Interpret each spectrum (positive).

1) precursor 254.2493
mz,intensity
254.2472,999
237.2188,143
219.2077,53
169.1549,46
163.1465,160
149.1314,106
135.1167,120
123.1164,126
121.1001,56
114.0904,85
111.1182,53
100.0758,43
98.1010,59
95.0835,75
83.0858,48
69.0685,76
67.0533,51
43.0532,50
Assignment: Ion formula probably C16H32NO+. Elutes at 3.8 min.

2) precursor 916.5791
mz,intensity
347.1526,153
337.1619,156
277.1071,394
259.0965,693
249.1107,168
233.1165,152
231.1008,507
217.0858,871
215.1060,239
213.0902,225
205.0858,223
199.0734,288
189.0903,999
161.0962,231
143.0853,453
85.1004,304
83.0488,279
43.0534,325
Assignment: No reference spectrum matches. No confident formula. Fragments with one fitting formula: 143.0853 C11H11+, 85.1004 C6H13+, 43.0534 C3H7+. Elutes at 3.9 min.

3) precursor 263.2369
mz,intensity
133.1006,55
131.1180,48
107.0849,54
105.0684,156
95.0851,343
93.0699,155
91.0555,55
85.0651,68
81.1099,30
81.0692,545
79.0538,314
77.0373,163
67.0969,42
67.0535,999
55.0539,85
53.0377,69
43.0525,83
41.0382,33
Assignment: Ion C18H31O+, likely [M+H]+ of C18H30O; structure open. Class: Fatty Acyls. Elutes at 3.9 min.
Peak assignments: 133.1006 C10H13+; 107.0849 C8H11+; 95.0851 C7H11+; 93.0699 C7H9+; 85.0651 C5H9O+; 81.0692 C6H9+; 79.0538 C6H7+; 77.0373 C6H5+; 67.0535 C5H7+; 55.0539 C4H7+; 53.0377 C4H5+

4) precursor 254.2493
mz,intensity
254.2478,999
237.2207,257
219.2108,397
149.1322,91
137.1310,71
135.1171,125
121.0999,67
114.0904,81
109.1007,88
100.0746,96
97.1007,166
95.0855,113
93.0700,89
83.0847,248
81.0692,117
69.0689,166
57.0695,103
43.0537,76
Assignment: Ion C16H32NO+, likely [M+H]+ of C16H31NO; structure open. Class: Fatty Acyls. Elutes at 3.7 min.
Peak assignments: 254.2478 precursor; 237.2207 C16H29O+; 219.2108 C16H27+; 137.1310 C10H17+; 135.1171 C10H15+; 121.0999 C9H13+; 114.0904 C6H12NO+; 109.1007 C8H13+; 100.0746 C5H10NO+; 97.1007 C7H13+; 95.0855 C7H11+; 93.0700 C7H9+; 83.0847 C6H11+; 81.0692 C6H9+; 69.0689 C5H9+; 57.0695 C4H9+; 43.0537 C3H7+

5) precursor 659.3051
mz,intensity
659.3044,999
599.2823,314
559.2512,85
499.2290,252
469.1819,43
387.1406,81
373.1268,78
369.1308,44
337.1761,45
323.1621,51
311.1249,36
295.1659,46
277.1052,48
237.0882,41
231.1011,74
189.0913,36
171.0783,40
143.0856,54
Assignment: Ion C33H48NaO12+, likely [M+Na]+ of C33H48O12; structure open. Class: Carboxylic acids and derivatives. Elutes at 3.9 min.
Ranked candidates for C33H48O12 [M+Na]+: CC=C(C)C(=O)OC1C(C)=C2C(C1OC(=O)CCCCCC)C(C)(OC(C)=O)CC(OC(=O)CCC)C1(O)C2OC(=O)C1(C)O (in silico): 0.11; CC=C(C)C(=O)OC1C(C)=C2C(C1OC(=O)CCCCCCC)C(C)(OC(C)=O)CC(OC(=O)CC)C1(O)C2OC(=O)C1(C)O: 0.08; CC=C(C)C(=O)OC1C(C)=C2C(C1OC(=O)CCCCC)C(C)(OC(C)=O)CC(OC(=O)CCC)C1(O)C2OC2OCOC21C: 0.06; something else: 0.75
Peak assignments: 659.3044 precursor; 469.1819 C24H30NaO8+; 337.1761 C20H26NaO3+; 295.1659 C18H24NaO2+; 237.0882 C14H14NaO2+; 231.1011 C14H15O3+; 189.0913 C12H13O2+; 171.0783 C10H12NaO+; 143.0856 C11H11+

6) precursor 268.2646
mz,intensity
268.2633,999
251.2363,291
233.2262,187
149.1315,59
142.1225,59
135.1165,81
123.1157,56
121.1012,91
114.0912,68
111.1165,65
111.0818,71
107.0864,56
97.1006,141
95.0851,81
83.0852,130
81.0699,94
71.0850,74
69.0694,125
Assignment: Tentatively the lipid FA 17:1 amide (C17H33NO, [M+H]+). Elutes at 4.0 min.
Peak assignments: 268.2633 precursor; 251.2363 C17H31O+; 233.2262 C17H29+; 142.1225 C8H16NO+; 135.1165 C10H15+; 123.1157 C9H15+; 121.1012 C9H13+; 114.0912 C6H12NO+; 111.1165 C8H15+; 107.0864 C8H11+; 97.1006 C7H13+; 95.0851 C7H11+; 83.0852 C6H11+; 81.0699 C6H9+; 71.0850 C5H11+; 69.0694 C5H9+

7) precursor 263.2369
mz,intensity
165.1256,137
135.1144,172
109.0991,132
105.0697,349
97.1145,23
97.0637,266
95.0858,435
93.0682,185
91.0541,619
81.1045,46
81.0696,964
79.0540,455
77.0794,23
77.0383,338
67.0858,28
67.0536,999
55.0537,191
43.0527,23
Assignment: Ion C18H31O+, likely [M+H]+ of C18H30O; structure open. Class: Fatty Acyls. Elutes at 4.0 min.
Peak assignments: 105.0697 C8H9+; 97.0637 C6H9O+; 95.0858 C7H11+; 91.0541 C7H7+; 81.0696 C6H9+; 79.0540 C6H7+; 77.0383 C6H5+; 67.0536 C5H7+; 55.0537 C4H7+

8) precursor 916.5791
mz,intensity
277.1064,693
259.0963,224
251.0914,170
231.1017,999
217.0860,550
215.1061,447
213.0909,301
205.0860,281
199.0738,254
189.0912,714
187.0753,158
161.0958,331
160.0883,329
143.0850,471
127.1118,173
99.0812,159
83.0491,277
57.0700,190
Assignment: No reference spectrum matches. No confident formula. Fragments with one fitting formula: 143.0850 C11H11+, 99.0812 C6H11O+, 57.0700 C4H9+. Elutes at 3.8 min.

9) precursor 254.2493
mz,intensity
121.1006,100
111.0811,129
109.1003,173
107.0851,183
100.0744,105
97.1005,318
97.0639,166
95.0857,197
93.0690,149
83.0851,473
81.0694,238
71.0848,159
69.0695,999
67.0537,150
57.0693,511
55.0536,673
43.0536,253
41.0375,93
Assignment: Tentatively the lipid FA 16:1 amide (C16H31NO, [M+H]+). Elutes at 3.7 min.
Peak assignments: 121.1006 C9H13+; 111.0811 C7H11O+; 109.1003 C8H13+; 107.0851 C8H11+; 100.0744 C5H10NO+; 97.1005 C7H13+; 97.0639 C6H9O+; 95.0857 C7H11+; 93.0690 C7H9+; 83.0851 C6H11+; 81.0694 C6H9+; 71.0848 C5H11+; 69.0695 C5H9+; 67.0537 C5H7+; 57.0693 C4H9+; 55.0536 C4H7+; 43.0536 C3H7+; 41.0375 C3H5+

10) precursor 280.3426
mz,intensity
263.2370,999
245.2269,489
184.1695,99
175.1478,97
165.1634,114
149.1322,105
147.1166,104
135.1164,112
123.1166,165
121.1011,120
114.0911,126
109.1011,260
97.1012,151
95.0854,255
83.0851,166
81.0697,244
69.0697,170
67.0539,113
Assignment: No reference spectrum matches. No confident formula. Fragments with one fitting formula: 69.0697 C5H9+, 67.0539 C5H7+. Elutes at 3.9 min.

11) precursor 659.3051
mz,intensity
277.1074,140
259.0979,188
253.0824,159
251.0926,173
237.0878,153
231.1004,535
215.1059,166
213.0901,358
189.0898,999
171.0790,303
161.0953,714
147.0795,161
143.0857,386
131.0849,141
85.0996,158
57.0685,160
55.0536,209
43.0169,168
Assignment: Ion C33H48NaO12+, likely [M+Na]+ of C33H48O12; structure open. This scan alone may not settle the call. Elutes at 3.9 min.
Ranked candidates for C33H48O12 [M+Na]+: CC=C(C)C(=O)OC1C(C)=C2C(C1OC(=O)CCCCCC)C(C)(OC(C)=O)CC(OC(=O)CCC)C1(O)C2OC(=O)C1(C)O (in silico): 0.08; CC=C(C)C(=O)OC1C(C)=C2C(C1OC(=O)CCCCCCC)C(C)(OC(C)=O)CC(OC(=O)CC)C1(O)C2OC(=O)C1(C)O: 0.06; CC=C(C)C(=O)OC1C(C)=C2C(C1OC(=O)CCCCC)C(C)(OC(C)=O)CC(OC(=O)CCC)C1(O)C2OC2OCOC21C: 0.04; something else: 0.82
Peak assignments: 277.1074 C15H17O5+; 253.0824 C14H14NaO3+; 251.0926 C13H15O5+; 237.0878 C14H14NaO2+; 231.1004 C14H15O3+; 215.1059 C14H15O2+; 213.0901 C14H13O2+; 189.0898 C12H13O2+; 171.0790 C12H11O+; 161.0953 C11H13O+; 147.0795 C10H11O+; 143.0857 C11H11+; 131.0849 C10H11+; 55.0536 C4H7+; 43.0169 C2H3O+

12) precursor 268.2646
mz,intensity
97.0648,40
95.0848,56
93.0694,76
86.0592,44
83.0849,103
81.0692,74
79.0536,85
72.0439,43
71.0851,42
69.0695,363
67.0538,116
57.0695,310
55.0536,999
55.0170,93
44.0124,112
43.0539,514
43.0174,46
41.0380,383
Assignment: Ion formula C17H34NO+; adduct and structure open. This scan alone may not settle the call. Elutes at 4.0 min.
Peak assignments: 97.0648 C6H9O+; 95.0848 C7H11+; 93.0694 C7H9+; 86.0592 C4H8NO+; 83.0849 C6H11+; 81.0692 C6H9+; 79.0536 C6H7+; 72.0439 C3H6NO+; 71.0851 C5H11+; 69.0695 C5H9+; 67.0538 C5H7+; 57.0695 C4H9+; 55.0536 C4H7+; 55.0170 C3H3O+; 44.0124 CH2NO+; 43.0539 C3H7+; 43.0174 C2H3O+; 41.0380 C3H5+

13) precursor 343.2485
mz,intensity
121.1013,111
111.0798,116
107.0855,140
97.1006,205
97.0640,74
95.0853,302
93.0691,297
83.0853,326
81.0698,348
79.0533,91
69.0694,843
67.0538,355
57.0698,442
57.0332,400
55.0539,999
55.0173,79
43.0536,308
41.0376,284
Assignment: Ion C19H35O5+, likely [M+H]+ of C19H34O5; structure open. This scan alone may not settle the call. Elutes at 3.7 min.
Peak assignments: 121.1013 C9H13+; 111.0798 C7H11O+; 107.0855 C8H11+; 97.1006 C7H13+; 97.0640 C6H9O+; 95.0853 C7H11+; 93.0691 C7H9+; 83.0853 C6H11+; 81.0698 C6H9+; 79.0533 C6H7+; 69.0694 C5H9+; 67.0538 C5H7+; 57.0698 C4H9+; 57.0332 C3H5O+; 55.0539 C4H7+; 55.0173 C3H3O+; 43.0536 C3H7+; 41.0376 C3H5+

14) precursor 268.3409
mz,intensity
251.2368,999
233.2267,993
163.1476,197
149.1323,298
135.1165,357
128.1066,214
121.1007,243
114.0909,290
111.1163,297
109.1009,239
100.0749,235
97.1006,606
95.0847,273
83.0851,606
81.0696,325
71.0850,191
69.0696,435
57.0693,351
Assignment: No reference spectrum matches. No confident formula. Fragments with one fitting formula: 57.0693 C4H9+. Elutes at 4.0 min.

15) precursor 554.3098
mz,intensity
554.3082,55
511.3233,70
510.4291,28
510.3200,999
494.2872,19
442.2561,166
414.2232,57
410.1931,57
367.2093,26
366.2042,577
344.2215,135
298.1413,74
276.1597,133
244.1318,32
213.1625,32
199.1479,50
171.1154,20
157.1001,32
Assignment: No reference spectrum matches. Formula candidates: C32H44NO7+, score 0.26. Mass differences fit CO2 to 510.3200. Elutes at 3.9 min.

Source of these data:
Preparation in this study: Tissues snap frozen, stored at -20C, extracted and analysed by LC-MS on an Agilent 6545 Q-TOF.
Run type: standard
Title: Thapsia Chemical Defense
